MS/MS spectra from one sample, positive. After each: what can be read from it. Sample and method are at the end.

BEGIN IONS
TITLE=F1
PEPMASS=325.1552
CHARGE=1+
81.0702 32 C6H9+
86.0967 42 C5H12N+
107.0494 35 C7H7O+
132.1022 32 C6H14NO2+
133.1015 33 C10H13+
147.1171 25 C11H15+
159.0920 75 C10H11N2+
160.0760 100 C10H10NO+
168.0659 34 C8H10NO3+
177.1026 73 C10H13N2O+
END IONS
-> Tentative composition C19H21N2O3+. Estimated probability 0.86. Observed at 3.0 min.

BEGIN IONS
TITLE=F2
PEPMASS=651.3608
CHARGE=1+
86.0966 67 C5H12N+
116.0708 67 C5H10NO2+
229.1551 40 C11H21N2O3+
246.1129 24 C14H16NO3+
264.1234 100 C14H18NO4+
311.1758 57 C19H23N2O2+
341.1866 46 C20H25N2O3+
359.1973 36 C20H27N2O4+
369.1814 24 C21H25N2O4+
387.1923 21 C21H27N2O5+
END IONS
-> C32H51N4O10+; most likely C32H50N4O10 as [M+H]+. No structure assigned. Estimated probability 0.86. Observed at 2.9 min.

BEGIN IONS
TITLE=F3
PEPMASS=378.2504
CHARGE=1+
81.0702 100 C6H9+
93.0700 48 C7H9+
95.0492 58 C6H7O+
95.0857 81 C7H11+
107.0857 55 C8H11+
109.0650 59 C7H9O+
109.1013 72 C8H13+
121.1013 47
149.0600 86 C9H9O2+
289.1802 50 C18H25O3+
END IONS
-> Tentative composition C18H36NO7+. Estimated probability 0.83. Observed at 2.9 min.

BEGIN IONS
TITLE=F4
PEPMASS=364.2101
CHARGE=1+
81.0702 24 C6H9+
95.0857 13 C7H11+
99.0806 20 C6H11O+
121.0650 22 C8H9O+
123.0442 32 C7H7O2+
149.0600 38 C9H9O2+
251.1260 13 C12H20NaO4+
293.2120 14 C18H29O3+
346.1995 23 C18H29NNaO4+
364.2101 100 C18H31NNaO5+ (precursor)
END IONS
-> Tentative composition C18H31NNaO5+. A better scan would help confirm this. Estimated probability 0.77. Observed at 2.9 min.

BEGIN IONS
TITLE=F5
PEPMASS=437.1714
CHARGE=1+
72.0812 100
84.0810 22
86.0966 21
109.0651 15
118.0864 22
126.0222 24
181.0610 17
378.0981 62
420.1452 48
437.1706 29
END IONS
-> Losses from the precursor: NH3 to 420.1452, C3H9N to 378.0981. Tentative formulas, best first: C24H25N2O6+ (87% of fragment height); C16H29N4O8S+ (92% of fragment height). Under C24H25N2O6+: fragments: 420.1452 C24H22NO6+, 378.0981 C21H16NO6+, 181.0610 C8H9N2O3+, 118.0864 C5H12NO2+, 109.0651 C7H9O+, 86.0966 C5H12N+, 84.0810 C5H10N+, 72.0812 C4H10N+. Observed at 3.0 min.

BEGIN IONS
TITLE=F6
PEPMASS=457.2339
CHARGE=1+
107.0493 29 C7H7O+
125.1076 28 C7H13N2+
126.0916 79 C7H12NO+
143.1182 25 C7H15N2O+
144.1022 78 C7H14NO2+
206.1179 100 C12H16NO2+
207.1213 12
291.1707 41 C16H23N2O3+
292.1547 16 C16H22NO4+
309.1814 47 C16H25N2O4+
END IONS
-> Tentative composition C25H33N2O6+. Estimated probability 0.50. Observed at 2.9 min.
Candidates for C25H32N2O6 [M+H]+, with the chance of each: O=C(O)CCCN(CCCNC(=O)CCc1ccc(O)cc1)C(=O)CCc1ccc(O)cc1 (in silico), p=12%; something else, p=88%

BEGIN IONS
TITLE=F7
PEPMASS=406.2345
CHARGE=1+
86.0967 37 C5H12N+
100.0759 10 C5H10NO+
112.1123 22 C7H14N+
126.1279 9 C8H16N+
127.0868 9 C6H11N2O+
169.1339 42 C9H17N2O+
197.1286 8 C10H17N2O2+
213.1601 100 C11H21N2O2+
214.1635 11
241.1550 18 C12H21N2O3+
END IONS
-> C21H32N3O5+; most likely C21H31N3O5 as [M+H]+. No structure assigned. Estimated probability 0.77. Observed at 3.0 min.

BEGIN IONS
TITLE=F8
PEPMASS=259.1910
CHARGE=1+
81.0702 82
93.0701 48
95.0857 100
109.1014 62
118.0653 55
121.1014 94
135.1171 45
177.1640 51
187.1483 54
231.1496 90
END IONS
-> Small ions: 118.0653 C8H8N+, 109.1014 C8H13+, 95.0857 C7H11+, 81.0702 C6H9+. Observed at 2.9 min.

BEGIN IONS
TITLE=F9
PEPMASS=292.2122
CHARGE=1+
69.0703 19 C5H9+
71.0495 42 C4H7O+
87.0442 22 C4H7O2+
95.0856 20 C7H11+
99.0442 100 C5H7O2+
115.0391 21 C5H7O3+
117.0548 36 C5H9O3+
123.0806 17 C8H11O+
221.1539 35 C14H21O2+
239.1645 22 C14H23O3+
END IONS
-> Tentatively the lipid FA 14:1;O3 (C14H26O5, [M+NH4]+). Estimated probability 0.72. Observed at 3.0 min.

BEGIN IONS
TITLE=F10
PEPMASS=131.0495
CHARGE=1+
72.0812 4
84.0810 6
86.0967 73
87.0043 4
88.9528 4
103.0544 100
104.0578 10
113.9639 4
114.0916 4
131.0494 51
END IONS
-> Losses from the precursor: CO to 103.0544. Small ions: 103.0544 C8H7+, 84.0810 C5H10N+. Observed at 2.8 min.

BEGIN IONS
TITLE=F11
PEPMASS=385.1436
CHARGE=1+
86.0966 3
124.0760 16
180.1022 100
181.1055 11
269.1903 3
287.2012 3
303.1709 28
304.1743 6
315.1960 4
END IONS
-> Small ions: 124.0760 C7H10NO+. Tentative formulas, best first: C17H25N2O6S+ (64% of fragment height). Observed at 2.8 min.

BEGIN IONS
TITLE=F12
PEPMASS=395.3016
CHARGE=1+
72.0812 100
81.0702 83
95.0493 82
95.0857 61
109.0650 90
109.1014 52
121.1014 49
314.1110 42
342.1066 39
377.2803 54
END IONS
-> Small ions: 109.1014 C8H13+, 109.0650 C7H9O+, 95.0857 C7H11+, 95.0493 C6H7O+, 81.0702 C6H9+, 72.0812 C4H10N+. Tentative formulas, best first: C21H39N4O3+ (85% of fragment height). Observed at 2.8 min.

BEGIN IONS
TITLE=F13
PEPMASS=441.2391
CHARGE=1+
72.0812 5 C4H10N+
84.0810 7 C5H10N+
107.0493 21 C7H7O+
110.0966 6 C7H12N+
128.1072 13 C7H14NO+
149.0600 6 C9H9O2+
206.1179 100 C12H16NO2+
207.1215 12
275.1758 23 C16H23N2O2+
276.1600 6 C16H22NO3+
END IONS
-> Tentative composition C25H33N2O5+. This ion alone may not settle the call. Estimated probability 0.67. Observed at 3.0 min.

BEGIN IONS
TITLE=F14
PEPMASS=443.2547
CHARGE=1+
107.0493 18 C7H7O+
116.1072 9 C6H14NO+
130.1229 65 C7H16NO+
206.1178 100 C12H16NO2+
207.1212 12
277.1915 25 C16H25N2O2+
278.1756 20 C16H24NO3+
295.2020 32 C16H27N2O3+
296.2055 6
443.2545 10 C25H35N2O5+ (precursor)
END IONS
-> C25H35N2O5+; most likely C25H34N2O5 as [M+H]+. No structure assigned. Estimated probability 0.81. Observed at 2.9 min.
Candidates for C25H34N2O5 [M+H]+, with the chance of each: O=C(CCc1ccc(O)cc1)NCCCN(CCCCO)C(=O)CCc1ccc(O)cc1 (in silico), p=18%; something else, p=82%

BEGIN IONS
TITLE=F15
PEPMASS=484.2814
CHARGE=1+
107.0492 13 C7H7O+
114.0915 10 C6H12NO+
171.1494 7 C9H19N2O+
206.1178 100 C12H16NO2+
207.1213 13
277.1914 20 C16H25N2O2+
318.2180 70 C18H28N3O2+
319.2018 7 C18H27N2O3+
319.2212 14
336.2285 23 C18H30N3O3+
END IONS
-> Tentatively CC(=O)NCCCCN(CCCNC(=O)CCc1ccc(O)cc1)C(=O)CCc1ccc(O)cc1 (C27H37N3O5, [M+H]+). Estimated probability 0.66. Observed at 2.9 min.
Candidates for C27H37N3O5 [M+H]+, with the chance of each: CC(=O)NCCCCN(CCCNC(=O)CCc1ccc(O)cc1)C(=O)CCc1ccc(O)cc1, p=66%; something else, p=34%

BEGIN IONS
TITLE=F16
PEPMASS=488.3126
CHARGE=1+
72.0812 50 C4H10N+
130.1229 68 C7H16NO+
137.0599 37 C8H9O2+
206.1178 100 C12H16NO2+
250.1441 100 C14H20NO3+
267.1707 64
277.1914 29
295.2020 30
443.2547 23 C21H41NaO6P+
445.2337 29
END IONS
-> Tentative composition C23H48NNaO6P+. The call may need more than this one scan. Estimated probability 0.73. Observed at 2.9 min.

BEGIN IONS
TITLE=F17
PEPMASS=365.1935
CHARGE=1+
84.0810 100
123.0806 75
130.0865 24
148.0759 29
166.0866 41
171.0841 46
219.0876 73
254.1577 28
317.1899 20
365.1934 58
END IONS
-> Losses from the precursor: CH4S to 317.1899. Small ions: 166.0866 C9H12NO2+, 130.0865 C6H12NO2+, 123.0806 C8H11O+, 84.0810 C5H10N+. Tentative formulas, best first: C16H33N2O3S2+ (80% of fragment height). Observed at 3.1 min.

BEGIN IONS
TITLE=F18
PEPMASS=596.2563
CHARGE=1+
126.0222 100 C2H8NO3S+
159.1172 24 C12H15+
199.1483 15 C15H19+
208.0641 15 C7H14NO4S+
209.1329 27 C16H17+
213.1642 15 C16H21+
227.1435 24 C16H19O+
319.2426 29 C24H31+
337.2533 34 C24H33O+
462.2677 16
END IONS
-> [M+H]+ of C26H45NO10S2; a weak lead is 3-Sulfocholyltaurine, CC(CCC(=O)NCCS(=O)(=O)O)C1CCC2C3C(O)CC4CC(OS(=O)(=O)O)CCC4(C)C3CC(O)C12C or something close to it. Likely class: Steroids and steroid derivatives. Estimated probability 0.51. Observed at 3.0 min.
Candidates for C26H45NO10S2 [M+H]+, with the chance of each: CC(CCC(=O)NCCS(=O)(=O)O)C1CCC2C3C(OS(=O)(=O)O)CC4CC(O)CCC4(C)C3CC(O)C12C, p=10%; 3-Sulfocholyltaurine, CC(CCC(=O)NCCS(=O)(=O)O)C1CCC2C3C(O)CC4CC(OS(=O)(=O)O)CCC4(C)C3CC(O)C12C, p=7%; something else, p=83%

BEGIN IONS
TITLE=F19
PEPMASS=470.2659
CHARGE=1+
86.0966 31 C5H12N+
107.0493 17 C7H7O+
157.1339 31 C8H17N2O+
206.1179 100 C12H16NO2+
207.1213 13
304.2025 87 C17H26N3O2+
305.1865 11 C17H25N2O3+
305.2056 16
322.2131 47 C17H28N3O3+
323.2162 10
END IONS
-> Tentative composition C26H36N3O5+. Estimated probability 0.57. Observed at 2.9 min.
Candidates for C26H35N3O5 [M+H]+, with the chance of each: O=CNCCCCN(CCCNC(=O)CCc1ccc(O)cc1)C(=O)CCc1ccc(O)cc1 (in silico), p=13%; something else, p=87%

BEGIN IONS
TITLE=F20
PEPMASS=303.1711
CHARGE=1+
84.0810 2
93.0701 3
121.1015 2
124.0760 24 C7H10NO+
138.0916 4 C8H12NO+
180.1022 100 C10H14NO2+
181.1056 10
258.1130 3
285.1237 6
303.1710 4 C17H23N2O3+ (precursor)
END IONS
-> Tentative composition C17H23N2O3+. Estimated probability 0.53. Observed at 2.8 min.

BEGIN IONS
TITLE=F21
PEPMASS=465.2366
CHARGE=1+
70.0656 11 C4H8N+
81.0701 7 C6H9+
86.0966 8 C5H12N+
89.0599 8
93.0700 5 C7H9+
107.0856 5 C8H11+
109.1013 5 C8H13+
126.0223 9
156.0769 6
465.2367 100 C25H34N2NaO5+ (precursor)
END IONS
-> C25H34N2NaO5+; most likely C25H34N2O5 as [M+Na]+. No structure assigned. This ion alone may not settle the call. Estimated probability 0.76. Observed at 2.9 min.

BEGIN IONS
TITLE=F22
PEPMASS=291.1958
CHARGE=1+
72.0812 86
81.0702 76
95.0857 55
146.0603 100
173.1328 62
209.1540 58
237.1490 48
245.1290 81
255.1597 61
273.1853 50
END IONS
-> Losses from the precursor: H2O to 273.1853. Small ions: 173.1328 C13H17+, 95.0857 C7H11+, 81.0702 C6H9+, 72.0812 C4H10N+. Observed at 2.8 min.

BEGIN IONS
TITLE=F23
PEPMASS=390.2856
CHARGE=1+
70.0656 79
81.0702 28 C6H9+
93.0701 19 C7H9+
95.0857 19 C7H11+
109.1014 21 C8H13+
116.0708 28
121.1014 21
149.0236 100 C8H5O3+
277.1551 38
357.0974 17
END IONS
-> Tentative composition C20H40NO6+. Estimated probability 0.78. Observed at 3.0 min.

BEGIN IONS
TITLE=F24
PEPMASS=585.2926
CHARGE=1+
70.0655 5 C4H8N+
86.0966 6 C5H12N+
116.0708 9 C5H10NO2+
120.0810 12 C8H10N+
122.0602 20 C7H8NO+
126.0552 7 C6H8NO2+
138.0552 33 C7H8NO2+
166.0502 100 C8H8NO3+
167.0535 9
295.1654 8 C15H23N2O4+
END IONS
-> Tentative composition C30H41N4O8+. This ion alone may not settle the call. Estimated probability 0.80. Observed at 2.9 min.

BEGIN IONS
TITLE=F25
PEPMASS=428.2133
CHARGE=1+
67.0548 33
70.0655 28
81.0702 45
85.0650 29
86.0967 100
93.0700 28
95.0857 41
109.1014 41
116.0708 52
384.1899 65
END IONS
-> Small ions: 116.0708 C5H10NO2+, 109.1014 C8H13+, 95.0857 C7H11+, 93.0700 C7H9+, 86.0967 C5H12N+, 85.0650 C5H9O+, 81.0702 C6H9+, 70.0655 C4H8N+, 67.0548 C5H7+. Observed at 3.1 min.

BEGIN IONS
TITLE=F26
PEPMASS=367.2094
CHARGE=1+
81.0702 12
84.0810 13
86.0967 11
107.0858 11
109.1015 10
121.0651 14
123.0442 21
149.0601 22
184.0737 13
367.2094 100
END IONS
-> Small ions: 123.0442 C7H7O2+, 121.0651 C8H9O+, 109.1015 C8H13+, 107.0858 C8H11+, 86.0967 C5H12N+, 84.0810 C5H10N+, 81.0702 C6H9+. Observed at 2.9 min.

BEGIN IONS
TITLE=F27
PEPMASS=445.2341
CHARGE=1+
72.0812 64 C4H10N+
137.0600 52 C8H9O2+
138.0633 5
179.0705 16 C10H11O3+
249.1601 6 C14H21N2O2+
250.1442 100 C14H20NO3+
251.1476 17
267.1707 64 C14H23N2O3+
268.1742 11
445.2339 10 C24H33N2O6+ (precursor)
END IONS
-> Tentatively JBIR-94, COc1cc(CCC(=O)NCCCCNC(=O)CCc2ccc(O)c(OC)c2)ccc1O (C24H32N2O6, [M+H]+). Likely class: Phenols. Estimated probability 0.70. Observed at 2.9 min.
Candidates for C24H32N2O6 [M+H]+, with the chance of each: JBIR-94, COc1cc(CCC(=O)NCCCCNC(=O)CCc2ccc(O)c(OC)c2)ccc1O, p=70%; something else, p=30%

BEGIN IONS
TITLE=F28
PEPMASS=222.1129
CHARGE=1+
58.0657 33 C3H8N+
93.0701 18 C7H9+
119.0494 29 C8H7O+
120.0810 100 C8H10N+
162.0916 23 C10H12NO+
165.0548 14 C9H9O3+
178.1229 33 C11H16NO+
179.1197 21
180.1023 21 C10H14NO2+
222.1128 50 C12H16NO3+ (precursor)
END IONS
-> C12H16NO3+; most likely C12H15NO3 as [M+H]+. No structure assigned. Estimated probability 0.82. Observed at 3.1 min.

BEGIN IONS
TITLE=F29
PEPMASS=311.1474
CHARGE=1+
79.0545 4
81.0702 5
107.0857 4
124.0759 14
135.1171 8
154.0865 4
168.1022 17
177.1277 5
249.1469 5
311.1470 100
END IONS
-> Small ions: 168.1022 C9H14NO2+, 154.0865 C8H12NO2+, 135.1171 C10H15+, 124.0759 C7H10NO+, 107.0857 C8H11+, 81.0702 C6H9+, 79.0545 C6H7+. Observed at 2.9 min.

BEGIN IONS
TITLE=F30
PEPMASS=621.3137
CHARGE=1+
70.0655 15 C4H8N+
74.0604 29 C3H8NO+
86.0966 25 C5H12N+
116.0708 82 C5H10NO2+
120.0810 49 C8H10N+
218.1027 100 C9H16NO5+
245.1136 26 C10H17N2O5+
263.1394 63 C14H19N2O3+
331.1869 63 C15H27N2O6+
359.1819 32 C16H27N2O7+
END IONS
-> C30H45N4O10+; most likely C30H44N4O10 as [M+H]+. No structure assigned. Estimated probability 0.81. Observed at 3.0 min.

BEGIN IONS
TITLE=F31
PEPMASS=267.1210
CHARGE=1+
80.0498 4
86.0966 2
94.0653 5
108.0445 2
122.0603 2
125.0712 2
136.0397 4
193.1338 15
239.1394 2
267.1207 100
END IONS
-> Small ions: 125.0712 C6H9N2O+, 122.0603 C7H8NO+, 108.0445 C6H6NO+, 94.0653 C6H8N+, 86.0966 C5H12N+, 80.0498 C5H6N+. Observed at 3.0 min.

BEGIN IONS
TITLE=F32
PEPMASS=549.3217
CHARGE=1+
70.0655 8 C4H8N+
86.0967 13 C5H12N+
116.0708 38 C5H10NO2+
120.0810 100 C8H10N+
121.0843 8
126.0222 15 C2H8NO3S+
146.0813 4
208.0643 5 C7H14NO4S+
263.1394 8 C14H19N2O3+
335.2375 4
END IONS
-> Tentative composition C26H49N2O8S+. This ion alone may not settle the call. Estimated probability 0.70. Observed at 3.0 min.

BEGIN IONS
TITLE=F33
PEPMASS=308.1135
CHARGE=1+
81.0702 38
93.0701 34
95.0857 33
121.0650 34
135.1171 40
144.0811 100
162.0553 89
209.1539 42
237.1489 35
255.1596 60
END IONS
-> Losses from the precursor: C6H10O4 to 162.0553. Small ions: 144.0811 C10H10N+, 135.1171 C10H15+, 121.0650 C8H9O+, 95.0857 C7H11+, 93.0701 C7H9+, 81.0702 C6H9+. Observed at 2.9 min.

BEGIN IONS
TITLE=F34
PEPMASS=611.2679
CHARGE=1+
126.0222 94 C2H8NO3S+
208.0641 42 C7H14NO4S+
227.1434 26 C16H19O+
235.1484 20
253.1590 16
317.2268 25
335.2374 100
336.2407 27
460.2522 28
478.2629 43
END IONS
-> C26H47N2O10S2+; most likely C26H43NO10S2 as [M+NH4]+. No structure assigned. Likely class: Steroids and steroid derivatives. Estimated probability 0.83. Observed at 3.0 min.

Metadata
Species: Mus musculus
Mass spectrometer: Q Exactive
Study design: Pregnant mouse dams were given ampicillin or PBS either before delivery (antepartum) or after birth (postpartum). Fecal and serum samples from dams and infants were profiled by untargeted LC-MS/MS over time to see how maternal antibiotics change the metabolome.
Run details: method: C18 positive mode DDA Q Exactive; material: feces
Project: Maternal Infant Mouse Antibiotics
Keywords: antibiotics, milk
